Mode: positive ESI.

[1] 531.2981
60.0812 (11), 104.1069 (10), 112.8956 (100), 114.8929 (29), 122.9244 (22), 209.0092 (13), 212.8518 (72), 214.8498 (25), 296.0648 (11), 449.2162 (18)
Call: By mass alone: 104.1069 C5H14NO+, 60.0812 C3H10N+. Formula: undetermined. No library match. RT 14 s.

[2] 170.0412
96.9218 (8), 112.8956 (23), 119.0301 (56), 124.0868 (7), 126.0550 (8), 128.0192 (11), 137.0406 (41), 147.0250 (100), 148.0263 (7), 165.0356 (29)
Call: Tentative composition C5H9NNaO4+. Another ion of the same compound would help confirm this. Some main peaks are unassigned, so the spectrum may be mixed. RT 17 s.

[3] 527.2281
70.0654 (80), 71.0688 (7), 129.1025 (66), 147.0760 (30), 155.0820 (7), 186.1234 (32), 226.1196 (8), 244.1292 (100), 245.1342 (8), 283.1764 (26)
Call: By mass alone: 147.0760 C5H11N2O3+, 129.1025 C6H13N2O+, 70.0654 C4H8N+. Tentative formulas, best first: C30H31N4O5+ 0.09. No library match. RT 48 s.

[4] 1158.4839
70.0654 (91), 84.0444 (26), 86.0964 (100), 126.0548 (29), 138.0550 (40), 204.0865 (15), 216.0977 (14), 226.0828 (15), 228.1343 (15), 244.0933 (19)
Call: By mass alone: 138.0550 C7H8NO2+, 86.0964 C5H12N+, 84.0444 C4H6NO+, 70.0654 C4H8N+. Formula: undetermined. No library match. RT 155 s.

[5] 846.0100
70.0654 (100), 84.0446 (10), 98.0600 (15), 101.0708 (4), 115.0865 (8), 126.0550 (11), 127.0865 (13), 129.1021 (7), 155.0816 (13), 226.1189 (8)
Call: By mass alone: 155.0816 C7H11N2O2+, 127.0865 C6H11N2O+, 126.0550 C6H8NO2+, 115.0865 C5H11N2O+, 98.0600 C5H8NO+, 84.0446 C4H6NO+, 70.0654 C4H8N+. Formula: undetermined. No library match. RT 161 s.

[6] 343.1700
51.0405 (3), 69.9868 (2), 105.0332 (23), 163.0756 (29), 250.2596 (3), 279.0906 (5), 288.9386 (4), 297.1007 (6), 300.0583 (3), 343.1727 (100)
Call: Tentative formulas, best first: C24H23O2+ 0.25. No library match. RT 220 s.

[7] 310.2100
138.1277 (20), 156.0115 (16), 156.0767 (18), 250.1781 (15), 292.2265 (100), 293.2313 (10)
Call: By mass alone: 138.1277 C9H16N+. Formula: undetermined. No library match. RT 225 s.

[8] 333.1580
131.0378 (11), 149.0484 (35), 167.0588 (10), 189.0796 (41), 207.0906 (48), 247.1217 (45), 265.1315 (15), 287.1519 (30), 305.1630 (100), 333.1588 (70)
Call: Neutral losses: CO to 305.1630, CH2O2 to 287.1519. Tentative formulas, best first: C13H25N4O4S+ 0.10. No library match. RT 273 s.

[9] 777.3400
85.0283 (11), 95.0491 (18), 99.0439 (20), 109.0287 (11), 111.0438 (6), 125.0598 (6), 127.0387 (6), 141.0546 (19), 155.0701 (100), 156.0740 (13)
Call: By mass alone: 141.0546 C7H9O3+, 125.0598 C7H9O2+, 109.0287 C6H5O2+, 99.0439 C5H7O2+, 95.0491 C6H7O+, 85.0283 C4H5O2+. Formula: undetermined. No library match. RT 321 s.

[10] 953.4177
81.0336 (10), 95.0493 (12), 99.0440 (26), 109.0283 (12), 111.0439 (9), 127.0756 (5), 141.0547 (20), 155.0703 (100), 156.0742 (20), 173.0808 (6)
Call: By mass alone: 155.0703 C8H11O3+, 141.0547 C7H9O3+, 127.0756 C7H11O2+, 109.0283 C6H5O2+, 99.0440 C5H7O2+, 95.0493 C6H7O+, 81.0336 C5H5O+. Formula: undetermined. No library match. RT 321 s.

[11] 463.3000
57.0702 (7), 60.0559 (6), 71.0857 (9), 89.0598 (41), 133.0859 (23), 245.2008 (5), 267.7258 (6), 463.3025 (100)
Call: By mass alone: 133.0859 C6H13O3+, 89.0598 C4H9O2+, 71.0857 C5H11+, 57.0702 C4H9+. Tentative formulas, best first: C22H43N2O8+ 0.35. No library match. RT 408 s.

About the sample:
Species: Homo sapiens
Acquired on: Q Exactive
Sample metadata: extract: 80% methanol; material: saliva; time: 10:00 h
Data set: SEED - Saliva Dataset
